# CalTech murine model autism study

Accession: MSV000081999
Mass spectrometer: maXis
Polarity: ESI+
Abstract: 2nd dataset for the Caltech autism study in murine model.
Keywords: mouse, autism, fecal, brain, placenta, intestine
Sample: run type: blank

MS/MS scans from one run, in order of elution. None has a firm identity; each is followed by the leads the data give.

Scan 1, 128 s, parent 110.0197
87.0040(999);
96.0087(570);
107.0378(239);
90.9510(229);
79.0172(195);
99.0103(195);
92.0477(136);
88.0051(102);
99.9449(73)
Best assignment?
Probably not a sample metabolite as such: magnesium adduct ion, MgC2H7O2Na+. A better scan would help confirm this.

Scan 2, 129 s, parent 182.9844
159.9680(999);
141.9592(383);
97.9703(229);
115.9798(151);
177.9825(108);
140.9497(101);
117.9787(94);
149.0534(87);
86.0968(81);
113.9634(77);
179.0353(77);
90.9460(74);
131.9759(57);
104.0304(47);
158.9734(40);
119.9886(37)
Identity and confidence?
Likely inorganic or metal-containing ion.

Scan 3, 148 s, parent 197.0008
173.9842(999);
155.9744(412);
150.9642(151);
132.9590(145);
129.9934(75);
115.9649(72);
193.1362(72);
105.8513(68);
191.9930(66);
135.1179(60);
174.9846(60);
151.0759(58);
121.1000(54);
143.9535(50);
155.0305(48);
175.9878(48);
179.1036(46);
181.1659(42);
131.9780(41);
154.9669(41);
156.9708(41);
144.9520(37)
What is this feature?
Likely inorganic or metal-containing ion.

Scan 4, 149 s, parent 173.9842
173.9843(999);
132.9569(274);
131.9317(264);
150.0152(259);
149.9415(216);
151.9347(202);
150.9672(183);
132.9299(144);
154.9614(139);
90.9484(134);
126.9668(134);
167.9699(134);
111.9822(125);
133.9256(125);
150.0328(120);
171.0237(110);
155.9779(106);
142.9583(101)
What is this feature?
Likely inorganic or metal-containing ion. A better scan would help confirm this.

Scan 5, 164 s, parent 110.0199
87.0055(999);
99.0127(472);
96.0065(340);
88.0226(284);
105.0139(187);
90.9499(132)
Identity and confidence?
Probably not a sample metabolite as such: magnesium adduct ion, MgC2H7O2Na+. A better scan would help confirm this.

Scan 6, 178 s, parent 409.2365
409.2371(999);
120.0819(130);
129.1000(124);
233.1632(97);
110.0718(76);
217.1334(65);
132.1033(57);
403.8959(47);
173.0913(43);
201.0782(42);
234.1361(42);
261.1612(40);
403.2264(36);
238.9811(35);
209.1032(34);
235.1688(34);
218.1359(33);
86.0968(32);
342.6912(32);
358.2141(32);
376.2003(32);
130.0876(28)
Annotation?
No annotation.

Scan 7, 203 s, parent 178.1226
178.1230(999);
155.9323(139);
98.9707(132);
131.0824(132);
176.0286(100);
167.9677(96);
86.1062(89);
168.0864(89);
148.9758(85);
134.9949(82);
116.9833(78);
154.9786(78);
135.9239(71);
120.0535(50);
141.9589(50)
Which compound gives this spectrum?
Composition C11H16NO+; not identified further. A better scan would help confirm this.

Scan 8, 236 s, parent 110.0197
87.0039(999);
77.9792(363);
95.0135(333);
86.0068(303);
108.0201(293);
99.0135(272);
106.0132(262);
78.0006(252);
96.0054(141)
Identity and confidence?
Probably not a sample metabolite as such: magnesium adduct ion, MgC2H7O2Na+. A better scan would help confirm this.

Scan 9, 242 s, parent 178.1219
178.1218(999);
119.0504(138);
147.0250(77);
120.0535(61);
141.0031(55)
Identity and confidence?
Composition C11H16NO+; not identified further. A better scan would help confirm this.

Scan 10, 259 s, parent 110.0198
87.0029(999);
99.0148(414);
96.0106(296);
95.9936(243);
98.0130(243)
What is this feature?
Probably not a sample metabolite as such: magnesium adduct ion, MgC2H7O2Na+. A better scan would help confirm this.

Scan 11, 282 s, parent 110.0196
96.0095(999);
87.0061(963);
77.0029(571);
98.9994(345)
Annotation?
Probably not a sample metabolite as such: magnesium adduct ion, MgC2H7O2Na+. A better scan would help confirm this.

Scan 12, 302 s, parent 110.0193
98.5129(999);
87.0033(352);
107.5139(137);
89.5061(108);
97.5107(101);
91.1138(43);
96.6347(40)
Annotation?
Probably not a sample metabolite as such: magnesium adduct ion, MgC2H7O2Na+. A better scan would help confirm this.

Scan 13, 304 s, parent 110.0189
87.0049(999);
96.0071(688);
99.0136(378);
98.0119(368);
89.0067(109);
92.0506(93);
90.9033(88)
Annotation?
Probably not a sample metabolite as such: magnesium adduct ion, MgC2H7O2Na+. A better scan would help confirm this.

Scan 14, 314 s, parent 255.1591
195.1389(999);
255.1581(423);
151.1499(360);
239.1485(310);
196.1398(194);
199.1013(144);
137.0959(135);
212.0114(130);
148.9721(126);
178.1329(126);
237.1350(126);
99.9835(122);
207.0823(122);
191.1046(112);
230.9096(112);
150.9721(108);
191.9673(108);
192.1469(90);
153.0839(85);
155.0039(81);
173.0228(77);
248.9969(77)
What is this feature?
Tentative composition C14H23O4+. A better scan would help confirm this. Much of the strong signal is not assigned to this ion.

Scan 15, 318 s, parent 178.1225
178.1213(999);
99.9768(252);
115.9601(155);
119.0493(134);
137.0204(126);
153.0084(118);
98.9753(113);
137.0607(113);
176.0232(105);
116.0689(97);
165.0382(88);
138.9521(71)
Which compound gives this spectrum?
Composition C11H16NO+; not identified further. A better scan would help confirm this.

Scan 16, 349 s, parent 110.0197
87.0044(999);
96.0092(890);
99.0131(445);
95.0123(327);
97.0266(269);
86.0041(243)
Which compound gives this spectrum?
Probably not a sample metabolite as such: magnesium adduct ion, MgC2H7O2Na+. A better scan would help confirm this.

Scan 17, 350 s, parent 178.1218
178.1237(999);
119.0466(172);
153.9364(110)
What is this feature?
Composition C11H16NO+; not identified further. A better scan would help confirm this.

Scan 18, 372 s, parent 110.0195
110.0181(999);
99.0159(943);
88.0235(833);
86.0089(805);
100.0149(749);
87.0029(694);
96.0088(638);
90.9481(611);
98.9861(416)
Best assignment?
Probably not a sample metabolite as such: magnesium adduct ion, MgC2H7O2Na+. A better scan would help confirm this.

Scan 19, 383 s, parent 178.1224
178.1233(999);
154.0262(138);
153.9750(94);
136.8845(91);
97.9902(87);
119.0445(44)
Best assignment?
Tentative composition C11H16NO+.

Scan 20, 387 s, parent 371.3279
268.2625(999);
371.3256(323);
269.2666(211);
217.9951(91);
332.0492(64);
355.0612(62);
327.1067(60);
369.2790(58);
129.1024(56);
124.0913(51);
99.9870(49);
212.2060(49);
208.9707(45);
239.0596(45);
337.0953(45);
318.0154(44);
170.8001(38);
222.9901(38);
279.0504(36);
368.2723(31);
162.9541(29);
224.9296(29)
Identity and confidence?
Composition C21H43N2O3+; not identified further. A better scan would help confirm this.
Peaks: 129.1024 C6H13N2O+ | 268.2625 C17H34NO+ | 371.3256 C21H43N2O3+ precursor

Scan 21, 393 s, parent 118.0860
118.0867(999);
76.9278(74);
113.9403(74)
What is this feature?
Tentative composition C5H12NO2+. A better scan would help confirm this.

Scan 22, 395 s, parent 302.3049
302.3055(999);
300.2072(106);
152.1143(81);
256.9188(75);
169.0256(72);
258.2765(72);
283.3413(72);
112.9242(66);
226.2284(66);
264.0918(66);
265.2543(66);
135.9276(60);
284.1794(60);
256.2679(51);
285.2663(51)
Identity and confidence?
Tentative composition C18H40NO2+.
